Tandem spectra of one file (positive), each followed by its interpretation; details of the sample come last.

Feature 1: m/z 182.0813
strong (>30%): 95.0502 119.0499 [C8H7O+ loss of CH5NO2] 123.0433 [C7H7O2+ loss of C2H5NO] 131.9741 136.0758 [C8H10NO+ loss of CH2O2]
medium (5-30%): 96.0335 96.0540 97.9693 103.0570 107.0504 109.0653 [C7H9O+ loss of C2H3NO2] 111.9761 113.9641 118.0676 120.0527 122.0356 129.9777 134.0531 136.9561 137.0766 147.0413
Result: Likely formula C9H11NO3 ([M+H]+, ion C9H12NO3+). This scan alone may not settle the call. (p = 0.79). It comes off at 0.4 min.
Possible structures for C9H11NO3 [M+H]+ (probability): Tyrosine, NC(Cc1ccc(O)cc1)C(=O)O, p=27%; Adrenalone, CNCC(=O)c1ccc(O)c(O)c1, p=3%; o-Tyrosine, NC(Cc1ccccc1O)C(=O)O, p=3%; other, p=67%

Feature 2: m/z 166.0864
strong (>30%): 103.0551 [C8H7+ loss of CH5NO2] 120.0810 [C8H10N+ phenylalanine immonium]
medium (5-30%): 104.0577 121.0849
weak (<5%): 107.0517 118.0650 119.0715
Result: Likely Phenylalanine, NC(Cc1ccccc1)C(=O)O (C9H11NO2, [M+H]+). Likely class: Carboxylic acids and derivatives. This scan alone may not settle the call. (p = 0.84). It comes off at 0.4 min.
Possible structures for C9H11NO2 [M+H]+ (probability): Phenylalanine, NC(Cc1ccccc1)C(=O)O, p=84%; other, p=16%

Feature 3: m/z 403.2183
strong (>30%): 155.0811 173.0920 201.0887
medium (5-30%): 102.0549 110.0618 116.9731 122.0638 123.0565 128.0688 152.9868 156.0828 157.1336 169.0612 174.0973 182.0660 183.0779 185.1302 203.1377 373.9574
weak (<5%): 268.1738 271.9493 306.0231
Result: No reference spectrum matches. Formula: undetermined. Low-mass fragments fit 173.0920 C7H13N2O3+, 169.0612 C7H9N2O3+, 157.1336 C8H17N2O+, 102.0549 C4H8NO2+. It comes off at 0.8 min.

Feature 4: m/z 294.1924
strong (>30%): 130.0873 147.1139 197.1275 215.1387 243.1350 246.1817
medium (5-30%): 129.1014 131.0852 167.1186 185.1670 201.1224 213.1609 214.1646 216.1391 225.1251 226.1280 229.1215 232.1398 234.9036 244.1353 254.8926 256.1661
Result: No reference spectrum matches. Formula: undetermined. Low-mass fragments fit 167.1186 C9H15N2O+, 131.0852 C10H11+. It comes off at 2.3 min.

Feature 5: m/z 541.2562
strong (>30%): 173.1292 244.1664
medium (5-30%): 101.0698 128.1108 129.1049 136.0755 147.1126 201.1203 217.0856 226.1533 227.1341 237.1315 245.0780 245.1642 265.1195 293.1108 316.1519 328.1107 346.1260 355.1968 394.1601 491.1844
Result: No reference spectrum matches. Formula: undetermined. Low-mass fragments fit 147.1126 C6H15N2O2+, 136.0755 C8H10NO+. It comes off at 2.4 min.

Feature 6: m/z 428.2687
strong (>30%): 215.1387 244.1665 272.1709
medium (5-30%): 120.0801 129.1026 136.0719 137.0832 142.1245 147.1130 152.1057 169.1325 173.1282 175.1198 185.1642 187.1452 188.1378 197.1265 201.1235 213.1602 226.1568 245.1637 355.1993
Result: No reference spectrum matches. Formula: undetermined. Low-mass fragments fit 147.1130 C6H15N2O2+, 129.1026 C6H13N2O+. It comes off at 2.8 min.

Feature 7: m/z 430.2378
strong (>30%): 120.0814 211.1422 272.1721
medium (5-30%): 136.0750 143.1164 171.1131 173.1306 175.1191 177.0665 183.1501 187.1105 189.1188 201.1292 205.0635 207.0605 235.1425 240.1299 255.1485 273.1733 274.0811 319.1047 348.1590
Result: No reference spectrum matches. Formula: undetermined. Low-mass fragments fit 171.1131 C8H15N2O2+, 120.0814 C8H10N+. It comes off at 2.9 min.

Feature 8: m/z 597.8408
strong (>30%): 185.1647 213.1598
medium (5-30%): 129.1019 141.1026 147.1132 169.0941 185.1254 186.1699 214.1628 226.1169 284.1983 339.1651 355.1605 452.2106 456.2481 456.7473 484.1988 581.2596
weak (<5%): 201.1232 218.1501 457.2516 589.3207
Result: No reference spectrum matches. Formula: undetermined. Low-mass fragments fit 147.1132 C6H15N2O2+, 141.1026 C7H13N2O+. It comes off at 2.9 min.

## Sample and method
Source given for the study: Chordata
Mass spectrometer: maXis
Animal group: mammal
Material: feces (bile acid extract)
Extract: methanol (100%)
Health: no disease reported
Method: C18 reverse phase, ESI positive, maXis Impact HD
Dataset: TEST Bile Acids
